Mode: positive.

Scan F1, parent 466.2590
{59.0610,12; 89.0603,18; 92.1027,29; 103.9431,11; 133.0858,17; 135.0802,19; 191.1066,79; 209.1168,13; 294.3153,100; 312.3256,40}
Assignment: The ion is C28H36NO5+. A better scan would help confirm this. Some main peaks are unassigned, so the spectrum may be mixed. The spectrum may be mixed. RT 2.2 min. CE 30.

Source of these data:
Sample origin: Homo sapiens
Mass spectrometer: Thermo Q Exactive Orbitrap
Run details: extract: MeOH:MeCN:H2O (5:3:2); method: lipidomics, positive mode; material: cultured CD34+-derived reticulocytes
Study: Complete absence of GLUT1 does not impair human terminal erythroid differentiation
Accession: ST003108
